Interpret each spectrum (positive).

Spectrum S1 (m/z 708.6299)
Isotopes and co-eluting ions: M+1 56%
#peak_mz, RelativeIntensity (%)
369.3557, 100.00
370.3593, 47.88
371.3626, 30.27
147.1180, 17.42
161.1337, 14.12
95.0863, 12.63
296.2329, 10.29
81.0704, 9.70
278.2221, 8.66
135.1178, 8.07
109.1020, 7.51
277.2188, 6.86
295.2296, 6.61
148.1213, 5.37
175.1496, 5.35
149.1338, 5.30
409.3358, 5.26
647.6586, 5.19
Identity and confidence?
Ion formula probably C47H82NO3+. A better scan would help confirm this. Some main peaks are unassigned, so the spectrum may be mixed. RT 10.6 min. CE 35.

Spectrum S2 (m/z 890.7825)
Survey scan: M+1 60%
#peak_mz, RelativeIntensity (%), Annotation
599.5047, 100.00, 
577.5202, 97.27, C37H69O4+
573.4889, 81.84, C37H65O4+
261.2218, 78.71, C18H29O+
855.7446, 49.76, C55H99O6+
243.2111, 34.23, C18H27+
837.7338, 25.63, C55H97O5+
317.2480, 16.83, C21H33O2+
95.0855, 16.28, C7H11+
313.2745, 13.45, C19H37O3+
135.1169, 12.55, C10H15+
93.0699, 11.97, C7H9+
121.1013, 11.39, C9H13+
575.5040, 11.26, C37H67O4+
149.1327, 10.77, C11H17+
163.1483, 10.61, C12H19+
107.0856, 10.21, C8H11+
339.2906, 8.84, C21H39O3+
Identity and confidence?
The ion is C55H104NO7+. Likely class: Glycerolipids. (p = 0.96). RT 10.6 min. CE 35.

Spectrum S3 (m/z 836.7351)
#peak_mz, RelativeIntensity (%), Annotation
563.4675, 100.00, C35H63O5+
521.4570, 80.47, C33H61O4+
549.4886, 79.83, C35H65O4+
545.4576, 46.39, 
577.5202, 41.67, C37H69O4+
591.4991, 39.48, C37H67O5+
537.4526, 30.35, C33H61O5+
519.4410, 29.61, C33H59O4+
95.0854, 29.59, C7H11+
89.0597, 27.22, 
565.4839, 23.93, C35H65O5+
523.4726, 22.58, C33H63O4+
133.0860, 22.29, 
547.4733, 22.29, C35H63O4+
109.1011, 18.69, C8H13+
573.4887, 18.58, 
121.1012, 14.66, C9H13+
493.3887, 11.19, C30H53O5+
What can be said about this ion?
Ion formula probably C51H98NO7+. The spectrum may be mixed. RT 10.6 min. CE 35.

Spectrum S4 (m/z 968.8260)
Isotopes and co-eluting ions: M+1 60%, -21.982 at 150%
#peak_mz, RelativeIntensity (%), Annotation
603.5353, 100.00, C39H71O4+
905.7598, 39.48, C59H101O6+
623.5049, 27.59, C41H67O4+
933.7842, 26.83, 
285.2214, 21.23, C20H29O+
577.5203, 17.49, C37H69O4+
131.0854, 15.52, C10H11+
339.2903, 13.12, C21H39O3+
184.0734, 12.77, C9H12O4+•
311.2371, 12.10, C22H31O+
651.5280, 12.04, 
641.5179, 10.24, 
305.2482, 8.78, C20H33O2+
117.0699, 8.25, C9H9+
650.5243, 7.96, 
265.2541, 7.38, 
109.1011, 6.94, C8H13+
649.5194, 6.93, 
What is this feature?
Ion formula probably C61H110NO7+. RT 10.7 min. CE 35.

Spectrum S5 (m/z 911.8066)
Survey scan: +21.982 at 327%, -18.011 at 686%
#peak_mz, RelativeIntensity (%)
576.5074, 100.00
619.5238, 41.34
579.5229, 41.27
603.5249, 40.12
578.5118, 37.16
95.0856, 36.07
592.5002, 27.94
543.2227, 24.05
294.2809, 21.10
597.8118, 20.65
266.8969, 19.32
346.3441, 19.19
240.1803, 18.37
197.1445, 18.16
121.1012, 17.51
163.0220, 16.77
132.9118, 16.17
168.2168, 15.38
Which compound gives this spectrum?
Fragments with one fitting formula: 121.1012 C9H13+, 95.0856 C7H11+. No confident formula. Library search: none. RT 10.7 min. CE 35.

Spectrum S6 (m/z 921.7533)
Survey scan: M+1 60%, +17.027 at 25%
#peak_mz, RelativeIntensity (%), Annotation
921.7527, 100.00, precursor
639.4974, 10.71, 
592.5394, 2.16, 
319.2248, 1.82, C18H32NaO3+
95.0854, 1.49, C7H11+
625.5165, 1.47, C39H70NaO4+
599.5035, 1.40, 
603.5359, 1.08, C39H71O4+
600.5081, 1.03, 
579.5269, 1.01, 
109.1011, 0.99, C8H13+
604.5014, 0.90, 
616.5020, 0.89, 
602.5172, 0.86, 
135.1167, 0.84, C10H15+
261.2211, 0.82, C18H29O+
121.1010, 0.81, C9H13+
262.2255, 0.78, 
Identity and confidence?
Ion formula probably C57H102NaO7+. RT 10.6 min. CE 35.

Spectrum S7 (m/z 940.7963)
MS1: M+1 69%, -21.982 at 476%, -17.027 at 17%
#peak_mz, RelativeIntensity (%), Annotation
603.5353, 100.00, C39H71O4+
905.7598, 81.15, C59H101O6+
577.5192, 53.71, C37H69O4+
623.5041, 48.63, C41H67O4+
311.2371, 40.97, C22H31O+
649.5199, 31.59, 
285.2213, 20.76, C20H29O+
131.0854, 17.04, C10H11+
95.0853, 16.86, C7H11+
199.1480, 16.36, C15H19+
339.2899, 15.77, C21H39O3+
117.0697, 14.12, C9H9+
129.0697, 12.78, C10H9+
293.2265, 11.89, C22H29+
213.1635, 11.16, C16H21+
171.1166, 10.91, C13H15+
143.0853, 10.54, C11H11+
157.1010, 10.22, C12H13+
Identity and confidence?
Ion formula probably C59H106NO7+. RT 10.6 min. CE 35.

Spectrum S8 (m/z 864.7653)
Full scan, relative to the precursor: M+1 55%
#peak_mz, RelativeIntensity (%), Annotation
573.4881, 100.00, 
551.5041, 85.25, C35H67O4+
261.2217, 44.80, C18H29O+
811.7175, 16.94, C53H95O5+
243.2111, 16.09, C18H27+
95.0856, 15.41, C7H11+
313.2744, 14.44, C19H37O3+
317.2481, 11.35, C21H33O2+
591.4951, 10.11, 
121.1013, 10.08, C9H13+
577.5168, 8.59, 
109.1012, 7.42, C8H13+
93.0699, 7.23, C7H9+
829.7274, 7.15, C53H97O6+
549.4861, 6.59, C35H65O4+
545.4573, 6.41, 
149.1327, 6.31, C11H17+
135.1170, 5.98, C10H15+
Annotation?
The ion is C53H102NO7+. (p = 0.94). RT 10.6 min. CE 35.

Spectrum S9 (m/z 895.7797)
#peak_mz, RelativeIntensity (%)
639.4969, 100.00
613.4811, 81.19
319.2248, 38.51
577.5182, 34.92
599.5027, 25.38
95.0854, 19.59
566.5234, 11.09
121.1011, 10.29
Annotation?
Fragments with one fitting formula: 121.1011 C9H13+, 95.0854 C7H11+. No confident formula. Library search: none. The spectrum may be mixed. RT 10.6 min. CE 35.

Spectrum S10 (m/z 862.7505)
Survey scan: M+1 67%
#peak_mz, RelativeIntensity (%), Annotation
589.4830, 100.00, C37H65O5+
549.4885, 76.17, C35H65O4+
277.2165, 38.38, C18H29O2+
551.5042, 36.55, C35H67O4+
563.4676, 33.52, C35H63O5+
591.4987, 28.52, C37H67O5+
617.5143, 28.27, C39H69O5+
575.5038, 25.56, C37H67O4+
95.0855, 17.66, C7H11+
109.1011, 11.86, C8H13+
179.1432, 10.28, C12H19O+
135.1168, 10.10, C10H15+
121.1012, 9.47, C9H13+
547.4728, 9.36, C35H63O4+
279.2320, 8.85, C18H31O2+
261.2217, 8.36, C18H29O+
573.4871, 8.01, C37H65O4+
571.4718, 7.85, 
Which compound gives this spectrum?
Ion formula probably C53H100NO7+. RT 10.7 min. CE 35.

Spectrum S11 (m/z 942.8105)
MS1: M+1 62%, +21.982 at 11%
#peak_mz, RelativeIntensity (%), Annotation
615.4992, 100.00, C39H67O5+
907.7725, 31.32, C59H103O6+
603.5353, 29.32, C39H71O4+
277.2163, 22.09, C18H29O2+
577.5193, 15.39, C37H69O4+
625.5172, 13.54, C41H69O4+
179.1431, 11.52, C12H19O+
95.0854, 8.22, C7H11+
184.0733, 6.82, 
135.1167, 6.49, C10H15+
285.2216, 6.40, C20H29O+
121.1011, 6.29, C9H13+
597.4889, 6.29, C39H65O4+
339.2903, 6.27, C21H39O3+
604.5392, 6.06, 
601.5195, 5.77, C39H69O4+
261.2214, 5.11, C18H29O+
351.2543, 5.09, C21H35O4+
Best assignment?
Ion formula probably C59H108NO7+. RT 10.6 min. CE 35.

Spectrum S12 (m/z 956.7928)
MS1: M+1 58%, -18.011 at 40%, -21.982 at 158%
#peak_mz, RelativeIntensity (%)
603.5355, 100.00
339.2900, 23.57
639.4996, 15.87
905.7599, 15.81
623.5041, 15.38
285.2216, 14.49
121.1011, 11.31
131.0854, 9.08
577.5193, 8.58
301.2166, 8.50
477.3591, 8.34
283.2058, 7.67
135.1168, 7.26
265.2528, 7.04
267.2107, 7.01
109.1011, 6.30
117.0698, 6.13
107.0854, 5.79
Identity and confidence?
Fragments with one fitting formula: 135.1168 C10H15+, 131.0854 C10H11+, 121.1011 C9H13+, 117.0698 C9H9+, 109.1011 C8H13+, 107.0854 C8H11+. No confident formula. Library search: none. RT 10.7 min. CE 35.

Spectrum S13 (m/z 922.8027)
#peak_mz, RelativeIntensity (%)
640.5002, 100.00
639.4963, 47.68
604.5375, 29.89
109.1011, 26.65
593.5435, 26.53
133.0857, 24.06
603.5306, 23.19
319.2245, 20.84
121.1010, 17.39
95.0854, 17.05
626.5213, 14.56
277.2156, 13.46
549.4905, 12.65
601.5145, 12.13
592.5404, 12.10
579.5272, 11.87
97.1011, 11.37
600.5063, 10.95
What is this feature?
Fragments with one fitting formula: 121.1010 C9H13+, 109.1011 C8H13+, 97.1011 C7H13+, 95.0854 C7H11+. No confident formula. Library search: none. The spectrum may be mixed. RT 10.7 min. CE 35.

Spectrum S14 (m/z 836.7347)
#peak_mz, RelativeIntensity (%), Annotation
523.4732, 100.00, C33H63O4+
563.4675, 82.23, C35H63O5+
89.0596, 46.70, 
591.5002, 44.70, C37H67O5+
133.0860, 42.65, 
549.4868, 32.76, C35H65O4+
95.0854, 27.95, C7H11+
545.4575, 21.14, 
177.1122, 20.04, 
109.1012, 18.19, C8H13+
537.4514, 16.96, C33H61O5+
577.5190, 16.52, C37H69O4+
123.1168, 13.78, C9H15+
519.4426, 11.82, C33H59O4+
134.0893, 11.30, 
521.4591, 10.55, 
573.4882, 9.27, 
371.2821, 9.25, 
Annotation?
Ion formula probably C51H98NO7+. The spectrum may be mixed. RT 10.7 min. CE 35.

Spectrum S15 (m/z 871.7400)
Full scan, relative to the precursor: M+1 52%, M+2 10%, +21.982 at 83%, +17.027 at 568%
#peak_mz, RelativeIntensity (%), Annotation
577.5191, 100.00, C37H69O4+
616.5031, 83.79, 
578.5236, 83.30, 
179.1431, 57.81, C12H19O+
590.4869, 48.90, 
277.2165, 46.95, C18H29O2+
573.4877, 46.56, C37H65O4+
599.5032, 43.09, C39H67O4+
837.7332, 37.70, 
261.2215, 33.52, C18H29O+
615.4999, 31.84, C39H67O5+
589.4819, 28.42, C37H65O5+
121.1012, 26.86, C9H13+
95.0854, 25.34, C7H11+
278.2199, 21.34, 
135.1169, 19.76, C10H15+
93.0698, 19.04, C7H9+
107.0855, 16.53, C8H11+
Identity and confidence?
C55H99O7+; most likely C55H98O7 as [M+H]+. No structure assigned. A better scan would help confirm this. (p = 0.83). RT 10.7 min. CE 35.

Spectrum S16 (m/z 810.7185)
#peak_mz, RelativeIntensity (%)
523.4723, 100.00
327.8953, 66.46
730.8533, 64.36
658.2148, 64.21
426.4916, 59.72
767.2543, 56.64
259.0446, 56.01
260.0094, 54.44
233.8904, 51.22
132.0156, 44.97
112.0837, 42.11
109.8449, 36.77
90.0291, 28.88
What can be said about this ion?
Ion formula probably C49H96NO7+. A better scan would help confirm this. Some main peaks are unassigned, so the spectrum may be mixed. RT 10.6 min. CE 35.

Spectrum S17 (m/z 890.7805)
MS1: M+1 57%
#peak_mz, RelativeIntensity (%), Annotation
577.5192, 100.00, C37H69O4+
599.5035, 72.51, 
573.4880, 54.54, C37H65O4+
261.2213, 45.53, C18H29O+
855.7431, 39.67, C55H99O6+
837.7324, 25.20, C55H97O5+
243.2109, 18.55, C18H27+
95.0854, 16.17, C7H11+
339.2897, 12.02, C21H39O3+
121.1011, 11.65, C9H13+
93.0697, 10.70, C7H9+
317.2479, 10.00, C21H33O2+
313.2736, 9.23, C19H37O3+
589.4832, 8.80, C37H65O5+
109.1011, 8.59, C8H13+
617.5093, 8.41, 
149.1324, 8.39, C11H17+
575.5024, 8.36, C37H67O4+
Identity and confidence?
C55H104NO7+; most likely C55H100O7 as [M+NH4]+. No structure assigned. Likely class: Glycerolipids. (p = 0.96). RT 10.7 min. CE 35.

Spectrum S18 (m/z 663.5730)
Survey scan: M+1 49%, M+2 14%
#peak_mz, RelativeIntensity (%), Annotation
369.3529, 100.00, C27H45+
277.2167, 25.42, C18H29O2+
147.1171, 19.02, C11H15+
161.1327, 18.15, C12H17+
295.2273, 13.66, C18H31O3+
135.1170, 11.19, C10H15+
95.0856, 10.40, C7H11+
109.1013, 9.72, C8H13+
81.0700, 9.53, C6H9+
175.1484, 8.51, C13H19+
149.1327, 7.58, C11H17+
495.2671, 6.16, 
133.1014, 5.63, 
243.2111, 5.49, C18H27+
121.1014, 5.28, C9H13+
83.0856, 4.95, C6H11+
107.0857, 4.94, C8H11+
93.0700, 4.70, C7H9+
What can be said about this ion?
C45H75O3+; most likely C45H74O3 as [M+H]+. No structure assigned. Likely class: Steroids and steroid derivatives. (p = 0.92). RT 10.6 min. CE 35.
Candidates for C45H74O3 [M+H]+, with the chance of each: CCCCCCCc1ccc(CCCCCCC(=O)OC2CCC3(C)C(=CCC4C3CCC3(C)C(C(C)CCCC(C)C)CCC43)C2)o1 0.10; CCCCCc1ccc(CCCCCCCCC(=O)OC2CCC3(C)C(=CCC4C3CCC3(C)C(C(C)CCCC(C)C)CCC43)C2)o1 0.05; CCCCCc1oc(CCCCCCC(=O)OC2CCC3(C)C(=CCC4C3CCC3(C)C(C(C)CCCC(C)C)CCC43)C2)c(C)c1C 0.04; none of these 0.81

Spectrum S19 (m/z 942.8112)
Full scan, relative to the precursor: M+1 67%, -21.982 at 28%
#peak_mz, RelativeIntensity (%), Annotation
615.4988, 100.00, C39H67O5+
603.5351, 68.41, C39H71O4+
277.2164, 32.74, C18H29O2+
179.1430, 23.22, C12H19O+
907.7720, 20.07, C59H103O6+
577.5197, 19.80, C37H69O4+
625.5189, 13.77, C41H69O4+
605.5415, 9.64, 
135.1168, 9.27, C10H15+
287.2370, 7.66, C20H31O+
95.0854, 7.64, C7H11+
121.1011, 7.12, C9H13+
339.2900, 6.99, C21H39O3+
604.5381, 6.57, 
109.1010, 6.24, C8H13+
285.2214, 6.20, C20H29O+
131.0855, 5.52, C10H11+
149.1324, 5.29, C11H17+
Annotation?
Ion formula probably C59H108NO7+. RT 10.7 min. CE 35.

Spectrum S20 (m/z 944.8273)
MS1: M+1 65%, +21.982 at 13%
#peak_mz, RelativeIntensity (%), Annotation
599.5042, 100.00, C39H67O4+
603.5355, 67.92, C39H71O4+
881.7604, 35.94, C57H101O6+
261.2214, 27.42, C18H29O+
339.2902, 14.88, C21H39O3+
863.7516, 12.87, C57H99O5+
243.2110, 11.27, C18H27+
601.5189, 10.14, C39H69O4+
135.1167, 8.65, C10H15+
617.5092, 8.06, 
95.0854, 6.96, C7H11+
149.1323, 6.51, C11H17+
121.1011, 5.86, C9H13+
317.2483, 5.80, C21H33O2+
616.5026, 4.98, 
107.0855, 4.82, C8H11+
525.4682, 4.80, C36H61O2+
163.1486, 4.62, C12H19+
Which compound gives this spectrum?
C59H110NO7+; most likely C59H106O7 as [M+NH4]+. No structure assigned. (p = 0.91). RT 10.7 min. CE 35.

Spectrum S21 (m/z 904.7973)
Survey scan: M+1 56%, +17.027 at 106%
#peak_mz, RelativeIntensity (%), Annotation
577.5200, 100.00, C37H69O4+
603.5358, 67.97, C39H71O4+
261.2216, 46.68, C18H29O+
615.4996, 45.58, 
573.4894, 44.80, C37H65O4+
95.0855, 41.48, C7H11+
339.2902, 40.38, C21H39O3+
601.5156, 33.79, 
871.7595, 29.71, C55H101NO6+•
575.5023, 25.24, C37H67O4+
599.5041, 24.76, 
588.5100, 24.18, C38H68O4+•
135.1170, 22.63, C10H15+
109.1011, 22.01, C8H13+
277.2159, 21.73, C18H29O2+
579.5341, 20.94, C37H71O4+
633.5092, 20.92, C39H69O6+
313.2732, 19.84, C19H37O3+
What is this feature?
The ion is C56H106NO7+. Likely class: Glycerolipids. A better scan would help confirm this. (p = 0.91). RT 10.7 min. CE 35.

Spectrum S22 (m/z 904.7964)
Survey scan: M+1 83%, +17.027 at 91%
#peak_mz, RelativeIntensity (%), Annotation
587.5037, 100.00, C38H67O4+
599.5042, 81.79, 
869.7597, 64.06, C56H101O6+
591.5353, 56.20, C38H71O4+
261.2214, 46.73, C18H29O+
589.5197, 29.59, C38H69O4+
551.5039, 27.39, C35H67O4+
95.0854, 27.12, C7H11+
133.0858, 24.77, 
93.0698, 21.59, C7H9+
601.5204, 20.26, C39H69O4+
243.2106, 19.18, C18H27+
851.7452, 18.81, 
577.5200, 17.77, C37H69O4+
135.1167, 17.40, C10H15+
109.1010, 14.99, C8H13+
313.2750, 12.83, C19H37O3+
603.5358, 12.73, C39H71O4+
Identity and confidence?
Ion formula probably C56H106NO7+. RT 10.6 min. CE 35.

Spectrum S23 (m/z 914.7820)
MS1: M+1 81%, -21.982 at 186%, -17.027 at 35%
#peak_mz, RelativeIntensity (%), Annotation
615.4989, 100.00, C39H67O5+
577.5197, 47.29, C37H69O4+
617.5150, 24.18, C39H69O5+
603.5357, 19.98, C39H71O4+
277.2168, 18.47, C18H29O2+
601.5197, 16.88, C39H69O4+
95.0857, 11.39, C7H11+
879.7431, 10.82, C57H99O6+
121.1014, 8.19, C9H13+
285.2219, 7.84, C20H29O+
135.1171, 7.19, C10H15+
339.2905, 7.03, C21H39O3+
623.5039, 6.73, 
597.4888, 6.23, C39H65O4+
351.2543, 5.51, C21H35O4+
179.1435, 5.33, C12H19O+
93.0700, 5.17, C7H9+
109.1014, 5.05, C8H13+
What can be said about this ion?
Ion formula probably C57H104NO7+. RT 10.6 min. CE 35.

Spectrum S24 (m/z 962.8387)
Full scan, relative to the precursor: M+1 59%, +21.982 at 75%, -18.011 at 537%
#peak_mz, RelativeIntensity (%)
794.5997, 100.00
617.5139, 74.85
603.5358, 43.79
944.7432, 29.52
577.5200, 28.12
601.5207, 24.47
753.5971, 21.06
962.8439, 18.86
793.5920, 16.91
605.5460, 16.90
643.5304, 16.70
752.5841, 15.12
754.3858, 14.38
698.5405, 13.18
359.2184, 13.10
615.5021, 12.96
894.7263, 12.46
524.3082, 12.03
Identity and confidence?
Ion formula probably C59H112NO8+. A better scan would help confirm this. RT 10.7 min. CE 35.

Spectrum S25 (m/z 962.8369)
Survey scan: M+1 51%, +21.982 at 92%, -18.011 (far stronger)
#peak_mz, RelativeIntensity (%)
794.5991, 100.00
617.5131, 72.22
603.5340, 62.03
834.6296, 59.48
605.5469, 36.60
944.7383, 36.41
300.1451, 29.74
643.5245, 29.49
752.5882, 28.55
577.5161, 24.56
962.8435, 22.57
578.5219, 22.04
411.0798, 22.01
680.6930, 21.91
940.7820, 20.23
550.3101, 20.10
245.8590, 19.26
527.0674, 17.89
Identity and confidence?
Ion formula probably C59H112NO8+. A better scan would help confirm this. RT 10.6 min. CE 35.

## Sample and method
Sample origin: Homo sapiens
Instrument: Obitrap ID-X Tribrid
Method: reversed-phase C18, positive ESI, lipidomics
Time: 2-10 days (fresh, pre-placement)
Clinical group: deceased body donor
Decomposition stage: Fresh
Material: tibial bone
Study: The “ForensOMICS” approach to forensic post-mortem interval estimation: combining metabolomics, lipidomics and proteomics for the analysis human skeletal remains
